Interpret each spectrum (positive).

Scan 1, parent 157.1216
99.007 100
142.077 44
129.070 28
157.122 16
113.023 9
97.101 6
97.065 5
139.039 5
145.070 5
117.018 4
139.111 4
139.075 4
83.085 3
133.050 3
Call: C9H17O2+; most likely C9H16O2 as [M+H]+. No structure assigned. RT = 9.0 min

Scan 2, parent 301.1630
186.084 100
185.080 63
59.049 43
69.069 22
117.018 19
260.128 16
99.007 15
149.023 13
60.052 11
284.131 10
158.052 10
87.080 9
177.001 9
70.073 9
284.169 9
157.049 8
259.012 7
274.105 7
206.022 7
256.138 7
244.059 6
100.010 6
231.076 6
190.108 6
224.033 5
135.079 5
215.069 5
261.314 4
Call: Ion formula probably C15H25O6+. This scan alone may not settle the call. Confidence 0.84. RT = 8.6 min.
Peak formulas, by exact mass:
- m/z 185.080 C9H13O4+
- m/z 157.049 C7H9O4+
- m/z 149.023 C8H5O3+
- m/z 135.079 C9H11O+
- m/z 117.018 C4H5O4+
- m/z 99.007 C4H3O3+
- m/z 87.080 C5H11O+
- m/z 69.069 C5H9+
- m/z 59.049 C3H7O+

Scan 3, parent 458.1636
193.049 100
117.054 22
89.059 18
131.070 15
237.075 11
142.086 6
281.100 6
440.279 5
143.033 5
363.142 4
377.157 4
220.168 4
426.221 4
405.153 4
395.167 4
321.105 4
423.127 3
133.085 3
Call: C20H28NO11+; most likely C20H24O11 as [M+NH4]+. No structure assigned. Confidence 0.85. RT = 8.8 min.
Peak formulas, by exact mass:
- m/z 363.142 C19H23O7+ loss of CH5NO4
- m/z 281.100 C14H17O6+
- m/z 237.075 C12H13O5+
- m/z 220.168 C14H22NO+
- m/z 193.049 C10H9O4+
- m/z 143.033 C6H7O4+
- m/z 131.070 C6H11O3+
- m/z 117.054 C5H9O3+
- m/z 89.059 C4H9O2+

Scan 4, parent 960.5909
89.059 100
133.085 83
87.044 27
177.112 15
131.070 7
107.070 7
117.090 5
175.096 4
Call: [M+NH4]+ of C42H86O22, probably OCCOCCOCCOCCOCCOCCOCCOCCOCCOCCOCCOCCOCCOCCOCCOCCOCCOCCOCCOCCOCCO. Class: Organooxygen compounds. Confidence 0.77. RT = 8.7 min.
Peak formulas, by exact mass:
- m/z 177.112 C8H17O4+
- m/z 133.085 C6H13O3+
- m/z 131.070 C6H11O3+
- m/z 117.090 C6H13O2+
- m/z 107.070 C4H11O3+
- m/z 89.059 C4H9O2+
- m/z 87.044 C4H7O2+
Candidates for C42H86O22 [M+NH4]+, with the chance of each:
- OCCOCCOCCOCCOCCOCCOCCOCCOCCOCCOCCOCCOCCOCCOCCOCCOCCOCCOCCOCCOCCO: 77%
- not listed: 23%

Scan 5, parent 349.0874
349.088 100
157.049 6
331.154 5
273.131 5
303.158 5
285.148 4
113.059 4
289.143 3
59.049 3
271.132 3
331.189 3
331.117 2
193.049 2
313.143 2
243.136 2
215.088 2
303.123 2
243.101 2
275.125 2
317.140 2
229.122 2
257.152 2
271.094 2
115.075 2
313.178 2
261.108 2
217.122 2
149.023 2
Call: The ion is C15H18NaO8+. This ion alone may not settle the call. RT = 8.7 min

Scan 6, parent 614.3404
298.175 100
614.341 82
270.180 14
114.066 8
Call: Tentative formulas, best first: C33H48N3O8+ (score 0.69, explains 100%). Top candidate: [M+H]+ of C33H47N3O8. Assuming C33H48N3O8+: main product ions: 298.175 C14H24N3O4+, 270.180 C13H24N3O3+, 114.066 C4H8N3O+. RT = 8.7 min

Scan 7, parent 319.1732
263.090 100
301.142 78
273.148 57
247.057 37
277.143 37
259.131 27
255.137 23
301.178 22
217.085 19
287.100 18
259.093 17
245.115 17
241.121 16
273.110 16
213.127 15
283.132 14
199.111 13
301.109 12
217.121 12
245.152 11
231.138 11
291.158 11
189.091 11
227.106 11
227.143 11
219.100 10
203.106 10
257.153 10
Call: Ion formula probably C15H27O7+. This ion alone may not settle the call. RT = 8.6 min

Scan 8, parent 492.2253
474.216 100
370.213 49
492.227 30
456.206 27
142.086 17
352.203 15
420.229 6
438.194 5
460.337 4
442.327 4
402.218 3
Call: Mass differences fit H2O to 474.216, 2 H2O to 456.206. Small ions: 142.086 C7H12NO2+. Tentative formulas, best first: C24H40Cl2NO5+ (score 0.09, explains 93%). RT = 8.8 min

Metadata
Source given for the study: environmental samples
Acquired on: LTQ Orbitrap Elite
Preparation in this study: 1 L bulk water filtered (0.2 um), dissolved organic matter extracted by solid phase extraction on PPL (200 mg); LTQ Orbitrap Elite LC-MS.
Extract: solid phase extraction, PPL 200 mg
Material: bulk seawater dissolved organic matter
Project: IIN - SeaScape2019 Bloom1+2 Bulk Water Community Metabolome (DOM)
